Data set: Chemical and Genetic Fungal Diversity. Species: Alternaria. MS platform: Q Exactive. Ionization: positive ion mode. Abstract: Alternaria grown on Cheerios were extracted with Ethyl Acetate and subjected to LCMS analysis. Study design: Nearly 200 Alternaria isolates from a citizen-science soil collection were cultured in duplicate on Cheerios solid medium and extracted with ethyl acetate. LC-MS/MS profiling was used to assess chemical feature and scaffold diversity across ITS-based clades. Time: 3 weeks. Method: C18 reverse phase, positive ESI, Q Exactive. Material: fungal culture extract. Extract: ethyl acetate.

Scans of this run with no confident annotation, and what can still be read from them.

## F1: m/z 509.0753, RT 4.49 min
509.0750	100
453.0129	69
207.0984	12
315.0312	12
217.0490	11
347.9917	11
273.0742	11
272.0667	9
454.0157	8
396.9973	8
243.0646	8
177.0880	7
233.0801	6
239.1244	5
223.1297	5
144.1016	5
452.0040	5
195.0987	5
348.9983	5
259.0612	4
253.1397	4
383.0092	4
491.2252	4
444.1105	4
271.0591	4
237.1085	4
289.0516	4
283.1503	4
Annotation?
Neutral losses: C4H8 to 453.0129. Small ions: 144.1016 C7H14NO2+. No formula scored well. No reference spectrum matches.

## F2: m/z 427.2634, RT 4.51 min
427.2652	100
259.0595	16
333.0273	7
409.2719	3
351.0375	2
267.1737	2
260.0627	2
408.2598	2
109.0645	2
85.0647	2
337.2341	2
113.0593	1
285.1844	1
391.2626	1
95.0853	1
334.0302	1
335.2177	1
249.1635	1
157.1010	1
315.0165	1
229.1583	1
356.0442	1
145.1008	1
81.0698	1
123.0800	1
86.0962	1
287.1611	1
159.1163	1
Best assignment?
Small ions: 157.1010 C12H13+, 113.0593 C6H9O2+, 109.0645 C7H9O+, 95.0853 C7H11+, 85.0647 C5H9O+. No formula scored well. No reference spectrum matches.

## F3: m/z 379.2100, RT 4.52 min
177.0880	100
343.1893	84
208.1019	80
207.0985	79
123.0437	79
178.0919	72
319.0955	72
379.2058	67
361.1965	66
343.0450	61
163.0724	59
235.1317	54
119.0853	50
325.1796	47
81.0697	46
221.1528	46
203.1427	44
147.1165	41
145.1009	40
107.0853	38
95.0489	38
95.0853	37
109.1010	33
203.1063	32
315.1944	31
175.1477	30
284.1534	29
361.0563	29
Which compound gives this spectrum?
Neutral losses: 2 H2O to 343.1893, 3 H2O to 325.1796, CH2O2 + H2O to 315.1944. Small ions: 147.1165 C11H15+, 145.1009 C11H13+, 123.0437 C7H7O2+, 119.0853 C9H11+, 109.1010 C8H13+, 107.0853 C8H11+, 95.0853 C7H11+, 95.0489 C6H7O+, 81.0697 C6H9+. No formula scored well. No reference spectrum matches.

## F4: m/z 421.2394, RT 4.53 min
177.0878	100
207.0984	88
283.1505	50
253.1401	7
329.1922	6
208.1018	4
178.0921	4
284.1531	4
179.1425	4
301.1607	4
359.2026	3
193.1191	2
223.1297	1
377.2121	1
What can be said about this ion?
Likely COCOCN(COC)c1nc(N(COC)COC)nc(N(COC)COC)n1 (C16H32N6O7, [M+H]+). Likely class: Organonitrogen compounds.
Annotated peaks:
  329.1922: C13H25N6O4+
  207.0984: C8H11N6O+
  177.0878: C7H9N6+
Possible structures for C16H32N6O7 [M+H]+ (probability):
  0.76 COCOCN(COC)c1nc(N(COC)COC)nc(N(COC)COC)n1
  0.24 other

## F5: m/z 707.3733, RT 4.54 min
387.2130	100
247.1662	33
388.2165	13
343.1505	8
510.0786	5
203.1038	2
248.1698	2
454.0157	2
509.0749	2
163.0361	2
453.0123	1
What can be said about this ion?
Ranked ion formulas (unconfirmed): C39H56NaO10+, score 0.29. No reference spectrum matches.

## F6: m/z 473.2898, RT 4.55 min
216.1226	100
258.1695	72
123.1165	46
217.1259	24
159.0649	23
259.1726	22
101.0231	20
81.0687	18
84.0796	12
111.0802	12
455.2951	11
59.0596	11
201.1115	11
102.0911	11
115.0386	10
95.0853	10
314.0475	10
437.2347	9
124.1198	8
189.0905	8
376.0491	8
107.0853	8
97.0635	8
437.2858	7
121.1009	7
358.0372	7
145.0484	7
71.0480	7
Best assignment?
Small ions: 159.0649 C7H11O4+, 123.1165 C9H15+, 121.1009 C9H13+, 115.0386 C5H7O3+, 111.0802 C7H11O+, 107.0853 C8H11+, 102.0911 C5H12NO+, 101.0231 C4H5O3+, 95.0853 C7H11+. No formula scored well. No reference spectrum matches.

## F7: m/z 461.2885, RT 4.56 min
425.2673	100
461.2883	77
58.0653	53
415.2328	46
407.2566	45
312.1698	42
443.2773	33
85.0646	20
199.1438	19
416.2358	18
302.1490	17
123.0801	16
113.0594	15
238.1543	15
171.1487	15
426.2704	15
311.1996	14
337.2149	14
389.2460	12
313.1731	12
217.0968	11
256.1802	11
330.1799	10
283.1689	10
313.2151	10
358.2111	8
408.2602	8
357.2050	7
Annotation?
C27H41O6+; most likely C27H40O6 as [M+H]+. No structure assigned.

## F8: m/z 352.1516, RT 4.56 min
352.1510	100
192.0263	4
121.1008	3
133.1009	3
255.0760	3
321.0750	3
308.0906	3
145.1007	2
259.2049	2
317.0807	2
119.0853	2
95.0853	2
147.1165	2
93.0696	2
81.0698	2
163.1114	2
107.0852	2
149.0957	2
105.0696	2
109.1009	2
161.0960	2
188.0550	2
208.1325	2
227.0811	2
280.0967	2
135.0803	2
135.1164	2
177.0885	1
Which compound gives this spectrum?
C19H23NNaO4+; most likely C19H23NO4 as [M+Na]+. No structure assigned. Another ion of the same compound would help confirm this.
Annotated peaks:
  352.1510: precursor
  208.1325: C12H18NO2+
  192.0263: C7H7NNaO4+
  177.0885: C9H14NaO2+
  163.1114: C11H15O+
  161.0960: C11H13O+
  149.0957: C10H13O+
  147.1165: C11H15+
  145.1007: C11H13+
  135.1164: C10H15+
  135.0803: C9H11O+
  133.1009: C10H13+
  121.1008: C9H13+
  119.0853: C9H11+
  109.1009: C8H13+
  107.0852: C8H11+
  105.0696: C8H9+
  95.0853: C7H11+
  93.0696: C7H9+
  81.0698: C6H9+

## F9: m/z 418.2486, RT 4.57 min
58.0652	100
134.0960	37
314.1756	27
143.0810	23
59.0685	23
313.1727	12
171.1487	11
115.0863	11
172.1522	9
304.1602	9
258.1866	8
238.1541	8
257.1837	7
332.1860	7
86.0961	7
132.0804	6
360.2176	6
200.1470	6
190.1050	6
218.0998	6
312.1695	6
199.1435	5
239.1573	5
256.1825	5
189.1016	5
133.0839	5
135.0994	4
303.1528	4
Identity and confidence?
Small ions: 171.1487 C9H19N2O+, 143.0810 C6H11N2O2+, 134.0960 C9H12N+, 132.0804 C9H10N+, 115.0863 C5H11N2O+, 86.0961 C5H12N+, 58.0652 C3H8N+. No formula scored well. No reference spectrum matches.

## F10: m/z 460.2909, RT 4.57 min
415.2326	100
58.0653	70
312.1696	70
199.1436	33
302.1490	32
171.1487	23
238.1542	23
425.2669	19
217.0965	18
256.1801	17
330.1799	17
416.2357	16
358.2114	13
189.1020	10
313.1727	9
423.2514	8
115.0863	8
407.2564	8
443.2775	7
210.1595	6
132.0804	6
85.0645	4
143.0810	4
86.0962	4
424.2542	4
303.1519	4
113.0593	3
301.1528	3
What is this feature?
Neutral losses: C2H7N to 415.2326. Small ions: 171.1487 C9H19N2O+, 132.0804 C9H10N+, 115.0863 C5H11N2O+, 58.0653 C3H8N+. Ranked ion formulas (unconfirmed): C24H38N5O4+, score 0.18. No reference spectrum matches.

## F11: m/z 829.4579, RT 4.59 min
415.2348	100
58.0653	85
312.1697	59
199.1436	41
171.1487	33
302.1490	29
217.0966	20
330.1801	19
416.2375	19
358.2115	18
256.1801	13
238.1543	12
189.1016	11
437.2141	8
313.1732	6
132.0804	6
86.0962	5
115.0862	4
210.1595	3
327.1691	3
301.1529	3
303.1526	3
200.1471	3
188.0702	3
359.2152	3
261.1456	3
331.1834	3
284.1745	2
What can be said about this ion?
Tentative composition C44H61N8O8+.
Annotated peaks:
  437.2141: C19H29N6O6+
  415.2348: C23H27N8+
  358.2115: C20H28N3O3+
  330.1801: C18H24N3O3+
  312.1697: C18H22N3O2+
  302.1490: C16H20N3O3+
  256.1801: C16H22N3+
  238.1543: C12H20N3O2+
  217.0966: C12H13N2O2+
  199.1436: C10H19N2O2+
  189.1016: C11H13N2O+
  171.1487: C9H19N2O+
  132.0804: C9H10N+
  86.0962: C5H12N+
  58.0653: C3H8N+

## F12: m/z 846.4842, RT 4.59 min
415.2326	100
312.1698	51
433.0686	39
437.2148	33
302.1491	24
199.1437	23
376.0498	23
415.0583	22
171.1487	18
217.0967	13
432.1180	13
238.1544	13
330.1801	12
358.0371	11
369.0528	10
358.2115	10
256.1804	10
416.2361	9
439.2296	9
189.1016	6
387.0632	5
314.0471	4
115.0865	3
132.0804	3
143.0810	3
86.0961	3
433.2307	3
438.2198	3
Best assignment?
[2M+NH4]+ of C22H30N4O4; probably Tentoxin, CC(C)CC1NC(=O)C(C)N(C)C(=O)CNC(=O)C(=Cc2ccccc2)N(C)C1=O or a near isomer. Another ion of the same compound would help confirm this.
Annotated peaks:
  439.2296: C19H31N6O6+
  358.2115: C20H28N3O3+
  330.1801: C18H24N3O3+
  312.1698: C18H22N3O2+
  302.1491: C16H20N3O3+
  256.1804: C16H22N3+
  238.1544: C12H20N3O2+
  217.0967: C12H13N2O2+
  199.1437: C10H19N2O2+
  189.1016: C11H13N2O+
  171.1487: C9H19N2O+

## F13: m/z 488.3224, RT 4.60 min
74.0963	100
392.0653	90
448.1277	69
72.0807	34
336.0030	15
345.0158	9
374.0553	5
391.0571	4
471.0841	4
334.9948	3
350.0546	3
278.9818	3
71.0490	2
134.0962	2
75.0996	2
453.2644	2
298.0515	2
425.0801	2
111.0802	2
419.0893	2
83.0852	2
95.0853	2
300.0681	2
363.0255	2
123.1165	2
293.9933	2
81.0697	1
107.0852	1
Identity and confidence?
Small ions: 74.0963 C4H12N+, 72.0807 C4H10N+. No formula scored well. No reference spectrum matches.

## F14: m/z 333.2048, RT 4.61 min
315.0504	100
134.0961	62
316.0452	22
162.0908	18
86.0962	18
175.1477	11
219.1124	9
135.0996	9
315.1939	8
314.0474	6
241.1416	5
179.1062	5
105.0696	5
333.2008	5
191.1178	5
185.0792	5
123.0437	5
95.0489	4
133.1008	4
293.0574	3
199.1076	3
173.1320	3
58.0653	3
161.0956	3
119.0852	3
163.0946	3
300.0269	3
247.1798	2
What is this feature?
Small ions: 134.0961 C9H12N+, 86.0962 C5H12N+. No formula scored well. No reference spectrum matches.

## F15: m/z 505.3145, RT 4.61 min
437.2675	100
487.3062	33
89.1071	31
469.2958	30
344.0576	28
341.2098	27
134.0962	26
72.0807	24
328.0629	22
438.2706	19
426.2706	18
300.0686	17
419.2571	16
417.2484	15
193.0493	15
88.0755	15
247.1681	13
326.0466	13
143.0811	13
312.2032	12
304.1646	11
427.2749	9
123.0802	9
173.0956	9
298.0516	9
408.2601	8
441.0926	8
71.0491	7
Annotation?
C29H45O7+; most likely C29H44O7 as [M+H]+. No structure assigned.
